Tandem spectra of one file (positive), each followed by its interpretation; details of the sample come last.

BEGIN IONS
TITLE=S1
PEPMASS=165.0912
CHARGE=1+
165.091 529 precursor
147.081 128 C10H11O+ (H2O lost)
143.997 55
139.112 90
137.097 119
125.060 115 C7H9O2+ (C3H4 lost)
123.081 680
121.101 212
121.065 102 C8H9O+ (C2H4O lost)
120.981 60
120.081 51
119.086 106 C9H11+ (CH2O2 lost)
111.044 65 C6H7O2+ (C4H6 lost)
109.101 62 C8H13+ (C2O2 lost)
109.065 124 C7H9O+ (C3H4O lost)
107.086 145 C8H11+ (C2H2O2 lost)
102.970 168
95.086 71 C7H11+ (C3H2O2 lost)
93.070 68 C7H9+ (C3H4O2 lost)
85.029 112 C4H5O2+ (C6H8 lost)
84.960 999
81.070 73 C6H9+ (C4H4O2 lost)
END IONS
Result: Ion formula C10H13O2+; adduct and structure open. Observed at 2.7 min.

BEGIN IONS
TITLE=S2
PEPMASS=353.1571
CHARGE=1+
353.157 999 precursor
266.145 90
265.141 617 C13H22NaO4+ (C3H4O3 lost)
247.130 110 C13H20NaO3+
223.094 140 C10H16NaO4+
209.079 383 C9H14NaO4+
131.071 63 C6H11O3+
125.060 93 C7H9O2+
123.081 164
115.076 98 C6H11O2+
113.060 119 C6H9O2+
111.081 70 C7H11O+
111.006 70 C3H4NaO3+
109.065 97 C7H9O+
101.060 152 C5H9O2+
99.044 191 C5H7O2+
97.065 313 C6H9O+
95.086 77 C7H11+
95.049 63 C6H7O+
83.049 95 C5H7O+
59.050 74 C3H7O+
55.055 63 C4H7+
END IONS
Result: Best ion formula, uncertain: C16H26NaO7+. Observed at 2.6 min.

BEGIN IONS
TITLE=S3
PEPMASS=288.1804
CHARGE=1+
253.144 190 C14H21O4+ (H2O + NH3 lost)
235.133 152 C14H19O3+ (2 H2O + NH3 lost)
207.138 145 C13H19O2+ (CH7NO3 lost)
195.102 390 C11H15O3+ (C3H11NO2 lost)
169.122 182 C10H17O2+
169.086 392 C9H13O3+
155.070 248 C8H11O3+
153.091 193 C9H13O2+
137.096 152
131.071 170 C6H11O3+
123.081 934
121.101 245
115.076 151 C6H11O2+
113.060 999 C6H9O2+
111.081 326 C7H11O+
111.044 174 C6H7O2+
109.065 267 C7H9O+
101.060 442 C5H9O2+
99.044 239 C5H7O2+
97.065 515 C6H9O+
95.086 311 C7H11+
59.050 145 C3H7O+
END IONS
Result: Likely formula C14H22O5 ([M+NH4]+, ion C14H26NO5+). Observed at 2.8 min.

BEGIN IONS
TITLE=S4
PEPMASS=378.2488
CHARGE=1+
183.102 142 C10H15O3+
169.086 124 C9H13O3+
157.086 103 C8H13O3+
141.091 109 C8H13O2+
139.112 94 C9H15O+
139.076 255 C8H11O2+
137.097 94
125.060 228 C7H9O2+
123.081 660
121.101 148
115.076 283 C6H11O2+
113.060 150 C6H9O2+
111.081 336 C7H11O+
109.065 171 C7H9O+
101.060 357 C5H9O2+
99.044 333 C5H7O2+
97.065 999 C6H9O+
95.086 206 C7H11+
85.029 198 C4H5O2+
74.097 178
59.050 95 C3H7O+
55.055 103 C4H7+
END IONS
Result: Likely formula C18H32O7 ([M+NH4]+, ion C18H36NO7+). Observed at 2.8 min.

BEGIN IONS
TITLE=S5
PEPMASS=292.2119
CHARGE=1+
257.138 109
239.128 128
187.097 84
171.102 98
170.089 290
169.086 999
153.091 94 C9H13O2+
141.091 96 C8H13O2+
131.071 629 C6H11O3+
127.076 259 C7H11O2+
123.081 275
115.076 158 C6H11O2+
113.060 213 C6H9O2+
111.081 199 C7H11O+
111.044 183 C6H7O2+
110.068 87
109.065 610 C7H9O+
101.060 369 C5H9O2+
99.081 102 C6H11O+
99.044 169 C5H7O2+
97.065 312 C6H9O+
59.050 287 C3H7O+
END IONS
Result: Best ion formula, uncertain: C14H30NO5+. Another ion of the same compound would help confirm this. Observed at 2.6 min.

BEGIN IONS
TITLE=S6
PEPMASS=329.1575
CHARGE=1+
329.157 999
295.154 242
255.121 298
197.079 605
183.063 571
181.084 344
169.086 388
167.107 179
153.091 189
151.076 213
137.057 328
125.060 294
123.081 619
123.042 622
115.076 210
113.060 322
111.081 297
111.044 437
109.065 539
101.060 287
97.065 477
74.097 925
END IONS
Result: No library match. Formula: undetermined. Small ions: 125.060 C7H9O2+, 115.076 C6H11O2+, 113.060 C6H9O2+, 111.081 C7H11O+, 111.044 C6H7O2+, 109.065 C7H9O+, 101.060 C5H9O2+, 97.065 C6H9O+, 74.097 C4H12N+. Observed at 2.8 min.

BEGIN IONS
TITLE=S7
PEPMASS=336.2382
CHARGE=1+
169.086 155 C9H13O3+
165.091 108 C10H13O2+
155.107 161 C9H15O2+
141.091 165 C8H13O2+
137.096 188
125.060 229 C7H9O2+
123.081 999
121.101 189
115.076 728 C6H11O2+
113.060 181 C6H9O2+
111.081 136 C7H11O+
111.044 131 C6H7O2+
109.065 273 C7H9O+
101.060 828 C5H9O2+
99.044 396 C5H7O2+
97.065 848 C6H9O+
95.086 349 C7H11+
85.029 131 C4H5O2+
83.049 208 C5H7O+
74.097 107
73.065 120 C4H9O+
59.050 160 C3H7O+
END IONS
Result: Likely formula C16H30O6 ([M+NH4]+, ion C16H34NO6+). Observed at 2.6 min.

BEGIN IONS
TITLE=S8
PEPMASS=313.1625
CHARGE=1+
313.162 999 precursor
297.133 350
279.123 332
261.112 378
255.121 189 C11H20NaO5+ (C3H6O lost)
251.128 503
219.102 272
211.097 137 C11H15O4+
209.118 600 C12H17O3+
203.071 242
201.092 195
183.063 331 C7H12NaO4+
181.084 593 C8H14NaO3+
169.086 123 C9H13O3+
167.107 691 C10H15O2+
153.055 177 C8H9O3+
151.076 140 C9H11O2+
123.081 157
123.042 200 C5H8NaO2+
111.044 438 C6H7O2+
109.065 216 C7H9O+
97.065 158 C6H9O+
END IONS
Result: Best ion formula, uncertain: C14H26NaO6+. Observed at 2.8 min.

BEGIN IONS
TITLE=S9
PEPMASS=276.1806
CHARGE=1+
241.107 323
199.097 367 C10H15O4+ (C3H11NO lost)
185.081 752
181.086 397 C10H13O3+ (C3H13NO2 lost)
171.065 860
153.091 471
139.076 372 C8H11O2+
137.097 312
125.060 923 C7H9O2+
123.081 532
115.076 455 C6H11O2+
113.060 870 C6H9O2+
111.081 579 C7H11O+
111.044 791 C6H7O2+
109.065 415 C7H9O+
101.060 644 C5H9O2+
99.044 677 C5H7O2+
97.065 999 C6H9O+
95.086 338 C7H11+
89.060 945 C4H9O2+
85.029 383 C4H5O2+
71.049 303 C4H7O+
END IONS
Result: Likely formula C13H22O5 ([M+NH4]+, ion C13H26NO5+). Observed at 2.9 min.

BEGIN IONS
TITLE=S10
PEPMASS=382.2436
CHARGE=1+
165.091 143 C10H13O2+
141.091 52 C8H13O2+
139.076 48 C8H11O2+
137.097 53
125.060 225 C7H9O2+
123.081 457
121.101 57
115.076 267 C6H11O2+
113.060 69 C6H9O2+
101.060 266 C5H9O2+
99.044 176 C5H7O2+
98.068 79
97.065 999 C6H9O+
95.086 115 C7H11+
85.029 215 C4H5O2+
83.049 121 C5H7O+
79.054 51 C6H7+
73.065 111 C4H9O+
69.070 95 C5H9+
59.050 114 C3H7O+
57.034 119 C3H5O+
55.055 128 C4H7+
END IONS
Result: Likely formula C17H32O8 ([M+NH4]+, ion C17H36NO8+). Observed at 2.6 min.

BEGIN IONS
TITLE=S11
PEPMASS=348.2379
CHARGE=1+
183.102 178 C10H15O3+
169.086 643 C9H13O3+
167.071 197 C9H11O3+
165.091 149 C10H13O2+
139.076 318 C8H11O2+
131.071 352 C6H11O3+
127.076 273 C7H11O2+
125.060 317 C7H9O2+
123.081 944
121.101 178
115.076 517 C6H11O2+
113.060 774 C6H9O2+
111.081 394 C7H11O+
111.044 171 C6H7O2+
109.065 397 C7H9O+
101.060 562 C5H9O2+
99.081 193 C6H11O+
99.044 400 C5H7O2+
97.065 999 C6H9O+
95.086 287 C7H11+
85.029 197 C4H5O2+
59.050 154 C3H7O+
END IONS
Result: Likely formula C17H30O6 ([M+NH4]+, ion C17H34NO6+). Observed at 2.8 min.

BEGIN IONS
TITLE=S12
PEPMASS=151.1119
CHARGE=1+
151.112 860 precursor
133.102 133 C10H13+ (H2O lost)
129.020 112
128.020 999
123.117 370 C9H15+ (CO lost)
123.081 205
118.035 102
111.081 451 C7H11O+ (C3H4 lost)
110.009 167
109.101 368 C8H13+ (C2H2O lost)
109.065 326 C7H9O+ (C3H6 lost)
107.086 335 C8H11+ (C2H4O lost)
105.070 145 C8H9+ (C2H6O lost)
105.003 209
100.024 491
95.086 235 C7H11+ (C3H4O lost)
95.049 129 C6H7O+ (C4H8 lost)
93.070 334 C7H9+ (C3H6O lost)
82.014 134
81.070 498 C6H9+ (C4H6O lost)
79.054 98 C6H7+ (C4H8O lost)
67.055 131 C5H7+ (C5H8O lost)
END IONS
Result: Ion formula C10H15O+; adduct and structure open. Observed at 2.7 min.

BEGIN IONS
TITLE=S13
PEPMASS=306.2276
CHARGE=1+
229.107 74
211.097 96
187.097 113
185.118 85
183.102 284
170.089 111
169.086 999
165.091 109 C10H13O2+
141.091 76 C8H13O2+
127.076 119 C7H11O2+
125.060 75 C7H9O2+
123.081 291
121.101 143
115.076 434 C6H11O2+
113.060 130 C6H9O2+
111.044 113 C6H7O2+
109.065 273 C7H9O+
101.060 243 C5H9O2+
99.044 80 C5H7O2+
97.065 504 C6H9O+
95.086 74 C7H11+
70.065 75
END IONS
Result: Best ion formula, uncertain: C15H32NO5+. Another ion of the same compound would help confirm this. Observed at 2.6 min.

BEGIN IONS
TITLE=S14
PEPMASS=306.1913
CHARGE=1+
211.097 80 C11H15O4+ (C3H13NO2 lost)
187.097 96 C9H15O4+
185.118 85 C10H17O3+
183.102 239
170.089 101
169.086 999
165.091 129 C10H13O2+
141.091 94 C8H13O2+
127.076 151 C7H11O2+
123.081 267
121.101 111
115.076 512 C6H11O2+
113.060 130 C6H9O2+
111.081 87 C7H11O+
111.044 113 C6H7O2+
109.065 254 C7H9O+
101.060 258 C5H9O2+
99.044 98 C5H7O2+
97.065 576 C6H9O+
70.065 121 C4H8N+
57.034 79 C3H5O+
55.055 88 C4H7+
END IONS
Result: Best ion formula, uncertain: C14H28NO6+. Another ion of the same compound would help confirm this. Observed at 2.6 min.

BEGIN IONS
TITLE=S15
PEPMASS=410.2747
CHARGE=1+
216.139 93 C14H18NO+
165.091 79 C10H13O2+
141.091 218 C8H13O2+
131.071 465 C6H11O3+
125.060 209 C7H9O2+
123.081 609
115.076 359 C6H11O2+
113.060 258 C6H9O2+
111.081 131 C7H11O+
101.060 513 C5H9O2+
99.081 149 C6H11O+
99.044 229 C5H7O2+
97.065 999 C6H9O+
95.086 247 C7H11+
85.029 155 C4H5O2+
83.049 133 C5H7O+
73.065 83 C4H9O+
71.049 85 C4H7O+
69.070 131 C5H9+
59.050 178 C3H7O+
57.034 104 C3H5O+
55.055 156 C4H7+
END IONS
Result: Likely formula C19H36O8 ([M+NH4]+, ion C19H40NO8+). Observed at 2.8 min.

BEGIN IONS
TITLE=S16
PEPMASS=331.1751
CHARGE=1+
297.133 94 C15H21O6+ (CH6O lost)
279.123 60 C15H19O5+ (CH8O2 lost)
251.128 67 C14H19O4+ (C2H8O3 lost)
209.118 60 C12H17O3+
170.089 99
169.086 999 C9H13O3+
167.107 48 C10H15O2+
155.070 46 C8H11O3+
153.055 95 C8H9O3+
141.091 69 C8H13O2+
139.076 98 C8H11O2+
127.076 67 C7H11O2+
123.081 193
121.101 65
111.044 135 C6H7O2+
110.068 52
109.065 603 C7H9O+
101.060 184 C5H9O2+
99.044 68 C5H7O2+
97.065 88 C6H9O+
81.070 87 C6H9+
74.097 55
END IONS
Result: Best ion formula, uncertain: C16H27O7+. Observed at 2.6 min.

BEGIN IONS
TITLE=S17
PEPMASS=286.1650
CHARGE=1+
273.133 265
255.123 425 C13H19O5+ (CH5N lost)
237.112 328 C13H17O4+ (CH7NO lost)
227.128 378 C12H19O4+ (C2H5NO lost)
209.118 276 C12H17O3+ (C2H7NO2 lost)
183.102 320 C10H15O3+
169.086 818 C9H13O3+
167.107 468 C10H15O2+
165.091 369 C10H13O2+
137.097 270
127.076 408 C7H11O2+
125.060 661 C7H9O2+
123.081 845
121.101 353
115.076 354 C6H11O2+
113.060 999 C6H9O2+
111.044 798 C6H7O2+
109.065 779 C7H9O+
101.060 430 C5H9O2+
99.044 290 C5H7O2+
97.065 659 C6H9O+
95.049 292 C6H7O+
END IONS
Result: Best ion formula, uncertain: C14H24NO5+. Another ion of the same compound would help confirm this. Observed at 2.7 min.

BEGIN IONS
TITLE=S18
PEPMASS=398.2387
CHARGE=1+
267.120 384
209.079 214
183.063 248
181.084 193
131.070 227 C6H11O3+
125.060 308 C7H9O2+
123.081 675
115.076 208 C6H11O2+
113.060 359 C6H9O2+
111.081 399 C7H11O+
101.060 822 C5H9O2+
99.044 764 C5H7O2+
97.065 999 C6H9O+
95.086 270 C7H11+
85.065 164 C5H9O+
85.029 477 C4H5O2+
83.049 411 C5H7O+
71.049 301 C4H7O+
69.070 181 C5H9+
59.050 316 C3H7O+
57.034 296 C3H5O+
55.055 387 C4H7+
END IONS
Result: Likely formula C17H32O9 ([M+NH4]+, ion C17H36NO9+). Observed at 2.7 min.

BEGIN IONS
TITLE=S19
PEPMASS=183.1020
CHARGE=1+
183.102 57 precursor
165.091 140 C10H13O2+ (H2O lost)
159.969 62
147.081 98 C10H11O+ (2 H2O lost)
141.959 93
139.112 93 C9H15O+ (CO2 lost)
137.096 125
131.975 116
125.060 93 C7H9O2+ (C3H6O lost)
124.084 117
123.117 47
123.081 999
121.101 137
119.086 110 C9H11+ (CH2O2 + H2O lost)
113.964 449
113.060 50 C6H9O2+ (C4H6O lost)
111.044 77 C6H7O2+ (C4H8O lost)
109.101 48 C8H13+ (C2H2O3 lost)
109.065 81 C7H9O+ (C3H6O2 lost)
97.065 71 C6H9O+ (C4H6O2 lost)
95.086 323 C7H11+ (C3H4O3 lost)
72.937 44
END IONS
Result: Likely formula C10H14O3 ([M+H]+, ion C10H15O3+). Observed at 2.6 min.

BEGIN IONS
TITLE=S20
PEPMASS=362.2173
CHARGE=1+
207.138 86
197.154 68 C12H21O2+
187.097 78 C9H15O4+
183.102 259 C10H15O3+
170.089 100
169.086 999 C9H13O3+
143.071 69 C7H11O3+
141.091 134 C8H13O2+
139.112 78 C9H15O+
127.076 138 C7H11O2+
125.060 133 C7H9O2+
123.081 381
121.101 228
115.076 113 C6H11O2+
111.044 100 C6H7O2+
109.065 482 C7H9O+
103.039 196 C4H7O3+
101.060 310 C5H9O2+
97.065 182 C6H9O+
95.086 87 C7H11+
81.070 78 C6H9+
74.097 181
END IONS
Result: Likely formula C17H28O7 ([M+NH4]+, ion C17H32NO7+). Observed at 2.6 min.

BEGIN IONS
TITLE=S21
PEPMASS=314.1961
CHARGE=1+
297.133 478
281.138 197
253.144 224 C14H21O4+ (C2H7NO lost)
251.128 415 C14H19O4+ (C2H9NO lost)
233.118 478 C14H17O3+ (C2H11NO2 lost)
209.118 408 C12H17O3+
193.123 213 C12H17O2+
191.107 187
179.107 533 C11H15O2+
169.086 240 C9H13O3+
167.107 242 C10H15O2+
153.091 215 C9H13O2+
153.055 279 C8H9O3+
151.076 195 C9H11O2+
139.112 201 C9H15O+
123.081 397
113.060 190 C6H9O2+
111.081 204 C7H11O+
111.044 999 C6H7O2+
109.065 387 C7H9O+
97.065 450 C6H9O+
74.097 498
END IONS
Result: Best ion formula, uncertain: C16H28NO5+. Observed at 2.7 min.

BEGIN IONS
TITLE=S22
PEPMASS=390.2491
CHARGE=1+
183.102 88 C10H15O3+
169.086 454 C9H13O3+
167.034 89 C8H7O4+
165.091 60 C10H13O2+
155.071 58 C8H11O3+
150.027 61
149.024 999 C8H5O3+
141.091 56 C8H13O2+
139.076 87 C8H11O2+
125.060 58 C7H9O2+
123.081 203
121.101 61
115.076 102 C6H11O2+
111.044 62 C6H7O2+
109.065 173 C7H9O+
101.060 147 C5H9O2+
99.044 69 C5H7O2+
97.065 220 C6H9O+
95.086 71 C7H11+
74.097 112
71.086 141 C5H11+
57.070 91 C4H9+
END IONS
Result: Best ion formula, uncertain: C19H36NO7+. A better scan would help confirm this. Observed at 2.7 min.

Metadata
Source: Mus musculus
Acquired on: Q Exactive
Preparation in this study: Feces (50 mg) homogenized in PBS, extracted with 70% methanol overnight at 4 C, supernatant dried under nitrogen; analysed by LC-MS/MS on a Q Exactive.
Run details: material: feces; treatment: mono-colonized with Prevotella copri
Project: Mono-Colonized GF Reporter Mice
Tags: Germ-free, Mouse
